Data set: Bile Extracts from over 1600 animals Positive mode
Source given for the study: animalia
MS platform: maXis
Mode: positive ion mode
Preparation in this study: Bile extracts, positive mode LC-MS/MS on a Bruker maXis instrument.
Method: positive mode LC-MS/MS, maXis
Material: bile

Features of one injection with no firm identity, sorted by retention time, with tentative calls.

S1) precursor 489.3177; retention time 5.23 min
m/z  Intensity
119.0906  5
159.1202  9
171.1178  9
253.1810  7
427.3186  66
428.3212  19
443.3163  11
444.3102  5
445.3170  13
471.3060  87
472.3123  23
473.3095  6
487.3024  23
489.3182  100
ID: Ion C27H46NaO6+, likely [M+Na]+ of C27H46O6; structure open. A better scan would help confirm this.
Annotated peaks: 171.1178 = C13H15+; 253.1810 = C15H25O3+; 427.3186 = C26H44NaO3+ loss of CH2O3; 443.3163 = C26H44NaO4+ loss of CH2O2; 471.3060 = C27H44NaO5+ loss of H2O; 489.3182 = C27H46NaO6+ precursor
Chance of each structure for C27H46O6 [M+Na]+: CC(CCC(O)C(C)C(=O)O)C1CCC2C3C(O)CC4CC(O)CCC4(C)C3CC(O)C12C 0.07; CC(CCCC(C)(O)C(=O)O)C1CCC2C3C(O)CC4CC(O)CCC4(C)C3CC(O)C12C 0.05; none of these 0.88

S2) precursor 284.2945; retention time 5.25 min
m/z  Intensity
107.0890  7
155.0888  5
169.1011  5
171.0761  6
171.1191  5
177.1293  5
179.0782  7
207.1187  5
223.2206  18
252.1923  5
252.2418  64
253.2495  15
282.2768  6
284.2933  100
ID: Best ion formula, uncertain: C18H38NO+.

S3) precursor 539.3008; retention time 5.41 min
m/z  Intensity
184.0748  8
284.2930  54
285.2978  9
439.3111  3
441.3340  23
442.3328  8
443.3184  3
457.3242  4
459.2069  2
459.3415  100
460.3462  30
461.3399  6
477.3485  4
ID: Ion C27H48NaO7S+, likely [M+Na]+ of C27H48O7S; structure open. Class: Steroids and steroid derivatives. A better scan would help confirm this.
Annotated peaks: 441.3340 = C27H46NaO3+ loss of H2O4S; 459.3415 = C27H48NaO4+ loss of SO3
Chance of each structure for C27H48O7S [M+Na]+: CC(CO)CCCC(C)C1CCC2C3C(O)CC4C(O)C(OS(=O)(=O)O)CCC4(C)C3CCC12C 0.06; CC(C)C(CCC(C)C1CC(O)C2C3CC(O)C4CC(O)CCC4(C)C3CCC12C)OS(=O)(=O)O 0.06; none of these 0.88

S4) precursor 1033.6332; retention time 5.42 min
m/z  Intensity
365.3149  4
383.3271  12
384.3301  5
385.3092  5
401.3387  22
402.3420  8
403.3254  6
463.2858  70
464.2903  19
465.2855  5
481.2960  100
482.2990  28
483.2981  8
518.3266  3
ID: Best ion formula, uncertain: C54H97O14S2+.
Annotated peaks: 383.3271 = C27H43O+; 401.3387 = C27H45O2+; 403.3254 = C23H47O3S+

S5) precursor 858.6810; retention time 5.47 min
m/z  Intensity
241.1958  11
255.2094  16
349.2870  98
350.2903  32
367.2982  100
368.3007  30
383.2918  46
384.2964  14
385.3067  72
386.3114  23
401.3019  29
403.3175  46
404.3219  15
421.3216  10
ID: Ion C52H92NO8+, likely [2M+NH4]+ of C26H44O4; structure open. Another ion of the same compound would help confirm this.
Annotated peaks: 241.1958 = C18H25+; 255.2094 = C19H27+; 349.2870 = C26H37+; 367.2982 = C26H39O+; 383.2918 = C26H39O2+; 385.3067 = C26H41O2+; 401.3019 = C26H41O3+; 403.3175 = C26H43O3+

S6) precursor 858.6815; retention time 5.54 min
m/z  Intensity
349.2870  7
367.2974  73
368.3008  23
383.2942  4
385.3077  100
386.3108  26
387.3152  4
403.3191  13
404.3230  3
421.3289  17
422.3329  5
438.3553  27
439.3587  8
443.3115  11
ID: Ion C52H92NO8+, likely [2M+NH4]+ of C26H44O4; structure open. Another ion of the same compound would help confirm this.
Annotated peaks: 349.2870 = C26H37+; 367.2974 = C26H39O+; 385.3077 = C26H41O2+; 403.3191 = C26H43O3+; 421.3289 = C26H45O4+; 438.3553 = C26H48NO4+; 443.3115 = C28H43O4+

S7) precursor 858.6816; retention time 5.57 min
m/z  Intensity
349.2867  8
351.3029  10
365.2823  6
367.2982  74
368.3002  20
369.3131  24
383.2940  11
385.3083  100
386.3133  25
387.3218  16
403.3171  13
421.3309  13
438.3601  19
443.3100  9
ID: Best ion formula, uncertain: C52H92NO8+. Another ion of the same compound would help confirm this.
Annotated peaks: 349.2867 = C26H37+; 351.3029 = C26H39+; 365.2823 = C26H37O+; 367.2982 = C26H39O+; 369.3131 = C26H41O+; 383.2940 = C26H39O2+; 385.3083 = C26H41O2+; 387.3218 = C26H43O2+; 403.3171 = C26H43O3+; 421.3309 = C26H45O4+; 438.3601 = C26H48NO4+

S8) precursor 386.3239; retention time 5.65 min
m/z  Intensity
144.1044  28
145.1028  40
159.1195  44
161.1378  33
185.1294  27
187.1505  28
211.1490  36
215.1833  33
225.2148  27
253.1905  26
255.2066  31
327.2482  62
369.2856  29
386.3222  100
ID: Best ion formula, uncertain: C22H44NO4+. A better scan would help confirm this. Some main peaks are unassigned, so the spectrum may be mixed.

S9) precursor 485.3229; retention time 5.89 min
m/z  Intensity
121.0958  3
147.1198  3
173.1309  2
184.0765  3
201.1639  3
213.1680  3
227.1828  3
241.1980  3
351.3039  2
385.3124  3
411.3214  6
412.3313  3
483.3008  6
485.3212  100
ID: Losses from the precursor: C2H2O3 to 411.3214. By mass alone: 121.0958 C4H13N2O2+. No confident formula. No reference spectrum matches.

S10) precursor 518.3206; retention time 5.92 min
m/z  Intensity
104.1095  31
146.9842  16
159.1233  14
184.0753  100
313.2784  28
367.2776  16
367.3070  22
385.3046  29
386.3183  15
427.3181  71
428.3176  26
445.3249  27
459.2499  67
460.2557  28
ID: Best ion formula, uncertain: C24H50NNaO7P+.
Annotated peaks: 146.9842 = C4H4O4P+; 184.0753 = C12H10NO+; 427.3181 = C21H48O6P+ loss of C3H2NNaO; 459.2499 = C21H41NaO7P+ loss of C3H9N

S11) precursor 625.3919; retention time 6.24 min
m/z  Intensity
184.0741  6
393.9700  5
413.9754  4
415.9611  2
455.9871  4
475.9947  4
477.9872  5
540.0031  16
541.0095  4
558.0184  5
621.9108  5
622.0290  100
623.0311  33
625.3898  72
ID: Best ion formula, uncertain: C30H59NO10P+. What was isolated is the M+1 isotope of that ion.

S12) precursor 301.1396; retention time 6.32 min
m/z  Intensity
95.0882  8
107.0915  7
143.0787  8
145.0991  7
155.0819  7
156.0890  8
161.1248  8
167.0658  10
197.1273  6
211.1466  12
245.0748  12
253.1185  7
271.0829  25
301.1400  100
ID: Best ion formula, uncertain: C16H22NaO4+. A better scan would help confirm this.

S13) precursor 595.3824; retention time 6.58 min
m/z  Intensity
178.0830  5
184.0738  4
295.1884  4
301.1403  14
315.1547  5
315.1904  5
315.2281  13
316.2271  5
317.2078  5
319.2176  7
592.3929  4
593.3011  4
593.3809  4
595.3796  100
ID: Ion C31H56NaO9+, likely [M+Na]+ of C31H56O9; structure open. Another ion of the same compound would help confirm this.
Annotated peaks: 315.1904 = C18H28NaO3+; 315.2281 = C19H32NaO2+; 595.3796 = C31H56NaO9+ precursor

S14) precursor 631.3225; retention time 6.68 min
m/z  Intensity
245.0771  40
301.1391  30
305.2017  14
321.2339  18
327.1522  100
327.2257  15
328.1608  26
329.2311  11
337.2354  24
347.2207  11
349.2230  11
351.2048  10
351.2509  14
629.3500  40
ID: Composition C36H48NaO8+; not identified further. A better scan would help confirm this.
Annotated peaks: 245.0771 = C12H14NaO4+; 301.1391 = C16H22NaO4+; 327.2257 = C20H32NaO2+; 349.2230 = C17H33O7+

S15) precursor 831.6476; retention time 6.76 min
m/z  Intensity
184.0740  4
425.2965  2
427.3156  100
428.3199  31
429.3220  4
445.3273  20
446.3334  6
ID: Best ion formula, uncertain: C52H88NaO6+.
Annotated peaks: 427.3156 = C26H44NaO3+

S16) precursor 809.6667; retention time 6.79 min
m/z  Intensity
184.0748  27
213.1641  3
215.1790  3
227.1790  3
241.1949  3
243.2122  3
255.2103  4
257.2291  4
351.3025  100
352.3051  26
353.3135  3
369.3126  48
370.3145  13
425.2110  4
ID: Best ion formula, uncertain: C52H89O6+. Class: Steroids and steroid derivatives.
Annotated peaks: 351.3025 = C26H39+; 369.3126 = C26H41O+
Chance of each structure for C26H44O3 [2M+H]+: CC(=O)C(C)CC(C)C1CCC2C3C(O)CC4CC(O)CCC4(C)C3CCC12C 0.18; COC1CCC2(C)C(C1)CC(O)C1C2CCC2(C)C(C(C)CCC(C)=O)CCC12 0.04; CCC(=O)CCC(C)C1CCC2C3CC(O)C4CC(O)CCC4(C)C3CCC12C (in silico) 0.04; none of these 0.74

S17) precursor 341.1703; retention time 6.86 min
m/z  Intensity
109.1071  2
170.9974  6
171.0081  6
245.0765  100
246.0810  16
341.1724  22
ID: Ion C19H26NaO4+, likely [M+Na]+ of C19H26O4; structure open.
Annotated peaks: 245.0765 = C12H14NaO4+ loss of C7H12; 341.1724 = C19H26NaO4+ precursor
Chance of each structure for C19H26O4 [M+Na]+: CCCCOC(=O)c1ccccc1C(=O)OC1(C)CCCCC1 0.42; CC(C)COC(=O)c1ccccc1C(=O)OC1(C)CCCCC1 0.11; CCCCOC(=O)c1ccccc1C(=O)OC(C)C1CCCC1 0.07; none of these 0.40

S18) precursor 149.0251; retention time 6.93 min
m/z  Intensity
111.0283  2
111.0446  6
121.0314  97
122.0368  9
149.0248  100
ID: Losses from the precursor: CO to 121.0314. Formula candidates: C5H9O3S+, score 0.32. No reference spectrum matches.

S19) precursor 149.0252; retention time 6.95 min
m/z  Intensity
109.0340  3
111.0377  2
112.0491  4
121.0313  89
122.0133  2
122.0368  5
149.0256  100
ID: Losses from the precursor: CO to 121.0313. Formula candidates: C5H9O3S+, score 0.18. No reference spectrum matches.

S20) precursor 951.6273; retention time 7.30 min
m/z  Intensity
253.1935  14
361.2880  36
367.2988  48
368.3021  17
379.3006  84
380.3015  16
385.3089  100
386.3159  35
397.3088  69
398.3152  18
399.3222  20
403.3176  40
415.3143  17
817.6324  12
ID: Best ion formula, uncertain: C62H83N2O6+. Another ion of the same compound would help confirm this.
Annotated peaks: 253.1935 = C19H25+; 361.2880 = C27H37+; 367.2988 = C26H39O+; 379.3006 = C27H39O+; 415.3143 = C22H43N2O5+

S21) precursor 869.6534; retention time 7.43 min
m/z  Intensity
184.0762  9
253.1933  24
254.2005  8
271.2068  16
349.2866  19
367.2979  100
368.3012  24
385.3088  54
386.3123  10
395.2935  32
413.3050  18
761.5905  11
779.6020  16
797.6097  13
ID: Tentatively the lipid SM 42:1;O3 (C47H95N2O7P, [M+K]+). Another ion of the same compound would help confirm this.
Annotated peaks: 184.0762 = C12H10NO+; 271.2068 = C19H27O+

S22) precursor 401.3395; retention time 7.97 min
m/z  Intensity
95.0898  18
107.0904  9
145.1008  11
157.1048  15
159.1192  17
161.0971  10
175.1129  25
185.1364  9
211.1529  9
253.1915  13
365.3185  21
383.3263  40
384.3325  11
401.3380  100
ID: Composition C27H45O2+; not identified further.

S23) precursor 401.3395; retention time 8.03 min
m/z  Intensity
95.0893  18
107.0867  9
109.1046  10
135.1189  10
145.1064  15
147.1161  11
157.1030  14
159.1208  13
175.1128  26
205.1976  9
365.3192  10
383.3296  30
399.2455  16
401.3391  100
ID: Composition C27H45O2+; not identified further.

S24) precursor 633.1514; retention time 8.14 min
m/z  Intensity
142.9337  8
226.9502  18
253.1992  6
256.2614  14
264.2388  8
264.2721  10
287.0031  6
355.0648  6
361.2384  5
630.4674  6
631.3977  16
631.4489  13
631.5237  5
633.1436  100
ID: Reads as siloxane background ion. A better scan would help confirm this.

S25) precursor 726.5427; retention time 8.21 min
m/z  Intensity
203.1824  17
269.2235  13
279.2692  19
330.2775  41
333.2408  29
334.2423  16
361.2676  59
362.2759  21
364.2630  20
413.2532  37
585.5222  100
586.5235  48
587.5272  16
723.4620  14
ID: Best ion formula, uncertain: C41H77NO7P+.
Annotated peaks: 269.2235 = C20H29+; 279.2692 = C19H35O+; 330.2775 = C22H36NO+; 333.2408 = C21H33O3+; 585.5222 = C39H69O3+ loss of C2H8NO4P

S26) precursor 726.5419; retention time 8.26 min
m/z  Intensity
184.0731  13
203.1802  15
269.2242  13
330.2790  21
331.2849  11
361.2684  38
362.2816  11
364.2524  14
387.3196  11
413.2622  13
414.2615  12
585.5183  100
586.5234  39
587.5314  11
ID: Best ion formula, uncertain: C41H77NO7P+.
Annotated peaks: 184.0731 = C5H15NO4P+; 203.1802 = C15H23+; 269.2242 = C20H29+; 330.2790 = C22H36NO+; 331.2849 = C19H39O4+; 413.2622 = C19H42O7P+; 414.2615 = C18H41NO7P+

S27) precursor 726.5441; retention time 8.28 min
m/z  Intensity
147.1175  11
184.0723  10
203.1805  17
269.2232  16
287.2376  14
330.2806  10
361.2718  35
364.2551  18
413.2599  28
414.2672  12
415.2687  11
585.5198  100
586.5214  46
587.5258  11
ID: Best ion formula, uncertain: C41H77NO7P+. Class: Glycerophospholipids.
Annotated peaks: 147.1175 = C11H15+; 184.0723 = C5H15NO4P+; 203.1805 = C15H23+; 287.2376 = C20H31O+; 330.2806 = C22H36NO+; 361.2718 = C23H37O3+; 585.5198 = C39H69O3+ loss of C2H8NO4P

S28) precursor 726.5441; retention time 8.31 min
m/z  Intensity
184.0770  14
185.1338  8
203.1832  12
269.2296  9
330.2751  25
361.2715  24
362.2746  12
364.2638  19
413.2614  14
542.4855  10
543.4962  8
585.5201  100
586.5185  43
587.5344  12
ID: Best ion formula, uncertain: C41H77NO7P+.
Annotated peaks: 184.0770 = C12H10NO+; 185.1338 = C14H17+; 361.2715 = C23H37O3+; 585.5201 = C39H69O3+ loss of C2H8NO4P; 586.5185 = C38H68NO3+ loss of C3H9O4P

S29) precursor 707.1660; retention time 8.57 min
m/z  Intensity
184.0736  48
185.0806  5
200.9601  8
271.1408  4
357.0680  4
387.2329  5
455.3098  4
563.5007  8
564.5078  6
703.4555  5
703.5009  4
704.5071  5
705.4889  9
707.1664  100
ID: Reads as siloxane background ion. A better scan would help confirm this.
